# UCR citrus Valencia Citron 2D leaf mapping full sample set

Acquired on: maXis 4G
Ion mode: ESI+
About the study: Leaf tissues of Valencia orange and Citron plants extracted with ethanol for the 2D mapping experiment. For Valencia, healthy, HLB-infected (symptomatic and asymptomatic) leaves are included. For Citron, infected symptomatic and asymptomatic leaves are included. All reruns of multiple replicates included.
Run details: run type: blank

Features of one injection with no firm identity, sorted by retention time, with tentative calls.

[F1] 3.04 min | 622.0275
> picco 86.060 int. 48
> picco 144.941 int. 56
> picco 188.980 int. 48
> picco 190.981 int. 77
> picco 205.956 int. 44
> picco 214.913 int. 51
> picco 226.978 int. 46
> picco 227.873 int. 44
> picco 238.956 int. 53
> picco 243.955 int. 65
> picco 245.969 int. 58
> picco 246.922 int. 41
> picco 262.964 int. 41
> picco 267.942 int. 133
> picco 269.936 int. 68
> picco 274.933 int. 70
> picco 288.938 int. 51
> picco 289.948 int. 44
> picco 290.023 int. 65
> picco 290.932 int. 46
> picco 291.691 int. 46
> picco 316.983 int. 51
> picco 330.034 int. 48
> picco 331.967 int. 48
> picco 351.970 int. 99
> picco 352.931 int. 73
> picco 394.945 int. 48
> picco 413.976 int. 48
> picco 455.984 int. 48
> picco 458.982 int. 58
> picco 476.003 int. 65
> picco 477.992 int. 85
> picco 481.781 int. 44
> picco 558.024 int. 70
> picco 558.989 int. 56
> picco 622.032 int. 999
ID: Not annotated.

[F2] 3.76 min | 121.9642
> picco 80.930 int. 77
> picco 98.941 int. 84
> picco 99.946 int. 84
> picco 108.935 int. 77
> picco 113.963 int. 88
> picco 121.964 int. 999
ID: Likely inorganic or metal-containing ion. A better scan would help confirm this.

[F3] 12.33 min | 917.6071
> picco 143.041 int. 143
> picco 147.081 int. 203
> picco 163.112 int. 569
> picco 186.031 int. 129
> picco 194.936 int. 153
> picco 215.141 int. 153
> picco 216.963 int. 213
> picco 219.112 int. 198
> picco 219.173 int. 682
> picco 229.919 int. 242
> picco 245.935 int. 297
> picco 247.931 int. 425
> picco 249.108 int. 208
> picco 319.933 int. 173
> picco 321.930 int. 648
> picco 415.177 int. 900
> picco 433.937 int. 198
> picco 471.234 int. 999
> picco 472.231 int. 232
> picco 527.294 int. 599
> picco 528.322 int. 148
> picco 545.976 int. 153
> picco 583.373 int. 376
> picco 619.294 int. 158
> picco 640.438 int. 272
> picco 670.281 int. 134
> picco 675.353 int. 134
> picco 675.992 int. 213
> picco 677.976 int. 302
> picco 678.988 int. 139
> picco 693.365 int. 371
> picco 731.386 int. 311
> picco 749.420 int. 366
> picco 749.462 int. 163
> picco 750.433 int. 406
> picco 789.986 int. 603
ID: Tentative composition C56H85O10+. A better scan would help confirm this.

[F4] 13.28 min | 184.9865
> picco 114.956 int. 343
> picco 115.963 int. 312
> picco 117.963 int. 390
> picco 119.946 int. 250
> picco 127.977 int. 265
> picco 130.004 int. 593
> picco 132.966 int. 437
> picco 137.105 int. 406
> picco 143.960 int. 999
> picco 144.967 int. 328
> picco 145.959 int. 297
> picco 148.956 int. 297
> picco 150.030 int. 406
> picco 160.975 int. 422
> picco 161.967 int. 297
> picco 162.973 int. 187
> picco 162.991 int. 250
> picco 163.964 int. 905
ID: Likely inorganic or metal-containing ion. A better scan would help confirm this.
